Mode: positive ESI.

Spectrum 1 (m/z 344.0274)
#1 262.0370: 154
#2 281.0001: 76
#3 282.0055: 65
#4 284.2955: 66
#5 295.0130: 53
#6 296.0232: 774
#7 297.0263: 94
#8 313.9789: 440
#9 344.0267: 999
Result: Mass differences fit CH4S to 296.0232. Tentative formulas, best first: C13H14NO6S2+ (92% of fragment height). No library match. Observed at 715 s.

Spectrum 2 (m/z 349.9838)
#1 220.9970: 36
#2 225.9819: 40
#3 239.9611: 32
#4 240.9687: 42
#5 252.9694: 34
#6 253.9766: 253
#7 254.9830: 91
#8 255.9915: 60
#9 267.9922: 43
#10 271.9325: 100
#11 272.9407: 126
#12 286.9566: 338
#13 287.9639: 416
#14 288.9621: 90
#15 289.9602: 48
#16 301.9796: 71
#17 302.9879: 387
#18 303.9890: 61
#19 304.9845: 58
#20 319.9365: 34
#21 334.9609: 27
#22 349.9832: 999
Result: Likely inorganic or metal-containing ion. (p = 0.80). Observed at 725 s.

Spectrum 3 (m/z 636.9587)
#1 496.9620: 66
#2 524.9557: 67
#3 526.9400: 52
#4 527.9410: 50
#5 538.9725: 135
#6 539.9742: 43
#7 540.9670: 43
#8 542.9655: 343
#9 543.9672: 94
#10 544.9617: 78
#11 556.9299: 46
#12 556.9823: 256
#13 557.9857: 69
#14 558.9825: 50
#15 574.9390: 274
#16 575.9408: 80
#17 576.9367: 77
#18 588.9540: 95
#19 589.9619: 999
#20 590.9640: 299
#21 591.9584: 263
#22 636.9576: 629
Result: Likely inorganic or metal-containing ion. (p = 0.80). Observed at 745 s.

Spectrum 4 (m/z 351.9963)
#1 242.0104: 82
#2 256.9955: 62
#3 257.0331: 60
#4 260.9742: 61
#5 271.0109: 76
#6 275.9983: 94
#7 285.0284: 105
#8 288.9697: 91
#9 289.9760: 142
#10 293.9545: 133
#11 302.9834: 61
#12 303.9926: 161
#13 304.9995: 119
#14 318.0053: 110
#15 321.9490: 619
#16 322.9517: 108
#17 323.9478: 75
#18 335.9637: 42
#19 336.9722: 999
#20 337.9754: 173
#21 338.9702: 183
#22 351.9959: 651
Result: Likely inorganic or metal-containing ion. (p = 0.80). Observed at 752 s.

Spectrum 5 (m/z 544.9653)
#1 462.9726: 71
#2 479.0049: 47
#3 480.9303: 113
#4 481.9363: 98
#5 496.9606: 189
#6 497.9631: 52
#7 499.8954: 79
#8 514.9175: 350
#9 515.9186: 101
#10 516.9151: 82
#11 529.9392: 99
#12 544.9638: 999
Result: Likely inorganic or metal-containing ion. (p = 0.80). Observed at 800 s.

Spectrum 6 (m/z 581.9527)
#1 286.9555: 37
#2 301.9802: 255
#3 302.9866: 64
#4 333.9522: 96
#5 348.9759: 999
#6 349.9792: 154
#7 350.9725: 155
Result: Likely inorganic or metal-containing ion. (p = 0.80). Observed at 856 s.

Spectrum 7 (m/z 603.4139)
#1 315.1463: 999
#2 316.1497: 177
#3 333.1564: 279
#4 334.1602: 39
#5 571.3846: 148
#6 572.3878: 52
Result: Mass differences fit CH4O to 571.3846. Tentative formulas, best first: C32H59O10+ (92% of fragment height). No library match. Observed at 881 s.

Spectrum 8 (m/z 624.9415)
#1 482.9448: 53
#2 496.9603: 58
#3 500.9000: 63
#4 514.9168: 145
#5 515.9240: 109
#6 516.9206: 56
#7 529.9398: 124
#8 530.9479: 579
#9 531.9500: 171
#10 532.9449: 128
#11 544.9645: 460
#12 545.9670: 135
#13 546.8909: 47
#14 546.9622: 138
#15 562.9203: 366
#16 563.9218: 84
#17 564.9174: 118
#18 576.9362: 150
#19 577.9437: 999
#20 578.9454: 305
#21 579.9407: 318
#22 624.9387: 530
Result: Likely inorganic or metal-containing ion. (p = 0.80). Observed at 905 s.

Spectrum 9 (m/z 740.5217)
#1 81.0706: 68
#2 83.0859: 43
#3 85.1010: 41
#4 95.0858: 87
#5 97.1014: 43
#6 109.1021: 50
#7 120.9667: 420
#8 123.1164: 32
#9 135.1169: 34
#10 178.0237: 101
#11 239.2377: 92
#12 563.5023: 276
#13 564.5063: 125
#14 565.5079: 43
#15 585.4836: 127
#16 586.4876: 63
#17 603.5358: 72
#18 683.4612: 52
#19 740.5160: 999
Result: Composition C39H76NNaO8P+; not identified further. Likely class: Glycerophospholipids. (p = 0.98). Observed at 958 s.
Peak formulas, by exact mass: 740.5160 precursor; 683.4612 C36H69NaO8P+ (loss of C3H7N); 603.5358 C37H72NaO4+ (loss of C2H4NO4P); 239.2377 C16H31O+; 178.0237 C3H10NNaO4P+; 135.1169 C10H15+; 109.1021 C8H13+; 97.1014 C7H13+; 95.0858 C7H11+; 85.1010 C6H13+; 83.0859 C6H11+; 81.0706 C6H9+

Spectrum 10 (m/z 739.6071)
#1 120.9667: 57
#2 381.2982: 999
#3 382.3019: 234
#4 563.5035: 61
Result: Tentative composition C42H84NaO8+. A better scan would help confirm this. (p = 0.87). Observed at 970 s.
Peak formulas, by exact mass: 563.5035 C34H68NaO4+ (loss of C8H16O4)

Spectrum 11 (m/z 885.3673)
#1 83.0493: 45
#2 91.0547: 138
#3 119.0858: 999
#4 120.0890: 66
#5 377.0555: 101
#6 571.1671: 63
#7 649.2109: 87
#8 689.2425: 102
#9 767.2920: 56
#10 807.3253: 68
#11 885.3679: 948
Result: [M+H]+ of C53H58O8P2; best candidate, uncertain: CC(C)(c1ccccc1)c1ccc(OP2(=O)OCC3(CO2)COP(=O)(Oc2ccc(C(C)(C)c4ccccc4)cc2C(C)(C)c2ccccc2)OC3)c(C(C)(C)c2ccccc2)c1. A better scan would help confirm this. (p = 0.52). Observed at 1082 s.
Candidates for C53H58O8P2 [M+H]+, with the chance of each: CC(C)(c1ccccc1)c1ccc(OP2(=O)OCC3(CO2)COP(=O)(Oc2ccc(C(C)(C)c4ccccc4)cc2C(C)(C)c2ccccc2)OC3)c(C(C)(C)c2ccccc2)c1 (52%); something else (48%)
Peak formulas, by exact mass: 885.3679 precursor; 807.3253 C47H53O8P2+ (loss of C6H6); 119.0858 C9H11+; 91.0547 C7H7+; 83.0493 C5H7O+

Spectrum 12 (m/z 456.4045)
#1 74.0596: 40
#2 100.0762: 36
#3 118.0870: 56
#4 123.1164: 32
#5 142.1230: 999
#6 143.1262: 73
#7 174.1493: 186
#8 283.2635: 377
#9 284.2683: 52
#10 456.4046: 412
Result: Tentative composition C27H54NO4+. (p = 0.62). Observed at 1112 s.
Peak formulas, by exact mass: 456.4046 precursor; 283.2635 C18H35O2+ (loss of C9H19NO2); 174.1493 C9H20NO2+; 142.1230 C8H16NO+; 118.0870 C5H12NO2+; 74.0596 C3H8NO+

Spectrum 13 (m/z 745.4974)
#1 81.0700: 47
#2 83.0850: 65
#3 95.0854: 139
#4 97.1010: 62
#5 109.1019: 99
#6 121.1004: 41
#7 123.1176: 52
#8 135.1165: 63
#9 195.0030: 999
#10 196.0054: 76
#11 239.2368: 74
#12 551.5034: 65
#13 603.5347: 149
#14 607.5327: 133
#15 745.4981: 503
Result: C38H75NaO10P+; most likely C38H75O10P as [M+Na]+. No structure assigned. (p = 0.73). Observed at 1114 s.
Peak formulas, by exact mass: 745.4981 precursor; 607.5327 C36H72NaO5+ (loss of C2H3O5P); 603.5347 C37H72NaO4+ (loss of CH3O6P); 239.2368 C16H31O+; 195.0030 C3H9NaO6P+; 123.1176 C9H15+; 109.1019 C8H13+; 97.1010 C7H13+; 95.0854 C7H11+; 83.0850 C6H11+; 81.0700 C6H9+

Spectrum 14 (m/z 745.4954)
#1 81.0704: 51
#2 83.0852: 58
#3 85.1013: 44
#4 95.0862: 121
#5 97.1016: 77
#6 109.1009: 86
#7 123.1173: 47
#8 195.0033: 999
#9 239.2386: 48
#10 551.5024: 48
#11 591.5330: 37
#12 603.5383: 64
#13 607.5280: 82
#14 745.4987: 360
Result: C38H75NaO10P+; most likely C38H75O10P as [M+Na]+. No structure assigned. Likely class: Glycerophospholipids. (p = 0.74). Observed at 1138 s.
Peak formulas, by exact mass: 745.4987 precursor; 607.5280 C36H72NaO5+ (loss of C2H3O5P); 603.5383 C37H72NaO4+ (loss of CH3O6P); 239.2386 C16H31O+; 195.0033 C3H9NaO6P+; 123.1173 C9H15+; 97.1016 C7H13+; 95.0862 C7H11+; 85.1013 C6H13+; 83.0852 C6H11+; 81.0704 C6H9+

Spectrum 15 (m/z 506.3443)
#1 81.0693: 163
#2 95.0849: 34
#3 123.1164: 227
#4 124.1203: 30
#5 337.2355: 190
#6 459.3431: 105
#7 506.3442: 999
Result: Tentative composition C27H49NNaO6+. (p = 0.66). Observed at 1152 s.

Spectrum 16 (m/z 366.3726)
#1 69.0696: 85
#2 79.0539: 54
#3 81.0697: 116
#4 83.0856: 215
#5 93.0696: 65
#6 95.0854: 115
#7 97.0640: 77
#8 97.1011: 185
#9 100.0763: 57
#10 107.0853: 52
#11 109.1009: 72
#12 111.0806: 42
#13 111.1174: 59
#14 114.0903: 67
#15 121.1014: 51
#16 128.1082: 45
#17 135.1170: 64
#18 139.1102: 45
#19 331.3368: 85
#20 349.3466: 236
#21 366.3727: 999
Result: C24H48NO+; most likely C24H47NO as [M+H]+. No structure assigned. Likely class: Fatty Acyls. (p = 0.91). Observed at 1154 s.
Peak formulas, by exact mass: 366.3727 precursor; 349.3466 C24H45O+ (loss of NH3); 331.3368 C24H43+ (loss of H2O + NH3); 135.1170 C10H15+; 128.1082 C7H14NO+; 121.1014 C9H13+; 114.0903 C6H12NO+; 111.1174 C8H15+; 111.0806 C7H11O+; 109.1009 C8H13+; 107.0853 C8H11+; 100.0763 C5H10NO+; 97.1011 C7H13+; 97.0640 C6H9O+; 95.0854 C7H11+; 93.0696 C7H9+; 83.0856 C6H11+; 81.0697 C6H9+; 79.0539 C6H7+; 69.0696 C5H9+

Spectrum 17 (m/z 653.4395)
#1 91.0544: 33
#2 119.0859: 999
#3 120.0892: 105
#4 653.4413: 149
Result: Tentative composition C40H61O7+. Another ion of the same compound would help confirm this. (p = 0.70). Observed at 1169 s.
Peak formulas, by exact mass: 653.4413 precursor; 119.0859 C9H11+

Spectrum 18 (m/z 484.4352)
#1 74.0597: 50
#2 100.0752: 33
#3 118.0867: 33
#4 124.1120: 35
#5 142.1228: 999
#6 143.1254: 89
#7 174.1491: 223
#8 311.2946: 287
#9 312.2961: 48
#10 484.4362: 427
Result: Tentative composition C29H58NO4+. Likely class: Fatty Acyls. (p = 0.82). Observed at 1185 s.
Peak formulas, by exact mass: 484.4362 precursor; 311.2946 C20H39O2+ (loss of C9H19NO2); 174.1491 C9H20NO2+; 142.1228 C8H16NO+; 74.0597 C3H8NO+

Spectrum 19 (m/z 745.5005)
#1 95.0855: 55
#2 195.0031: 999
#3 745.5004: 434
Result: C38H75NaO10P+; most likely C38H75O10P as [M+Na]+. No structure assigned. Likely class: Glycerophospholipids. A better scan would help confirm this. (p = 0.88). Observed at 1186 s.
Peak formulas, by exact mass: 745.5004 precursor; 195.0031 C3H9NaO6P+; 95.0855 C7H11+

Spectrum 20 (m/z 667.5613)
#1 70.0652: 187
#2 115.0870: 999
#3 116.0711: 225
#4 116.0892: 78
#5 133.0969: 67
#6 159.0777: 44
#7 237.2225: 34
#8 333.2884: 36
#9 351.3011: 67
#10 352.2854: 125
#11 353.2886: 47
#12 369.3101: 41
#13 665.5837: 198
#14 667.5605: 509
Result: C39H75N2O6+; most likely C39H74N2O6 as [M+H]+. No structure assigned. Likely class: Carboxylic acids and derivatives. (p = 0.87). Observed at 1355 s.
Candidates for C39H74N2O6 [M+H]+, with the chance of each: CCCCCCC=CCCCCCCCC(O)CC(=O)OC(CCCCCCCCCCCCC)CC(=O)NC(CCCN)C(=O)O (in silico) (11%); something else (89%)
Peak formulas, by exact mass: 667.5605 precursor; 369.3101 C21H41N2O3+; 352.2854 C21H38NO3+; 351.3011 C21H39N2O2+; 159.0777 C6H11N2O3+; 133.0969 C5H13N2O2+; 116.0711 C5H10NO2+; 115.0870 C5H11N2O+; 70.0652 C4H8N+

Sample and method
Sample origin: Burkholderia
MS platform: impact
Time: 48 h
Strain: Burkholderia cenocepacia J2315
Medium: LB
Extract: ethyl acetate
Data set: Burkholderia trimethoprim LB
MassIVE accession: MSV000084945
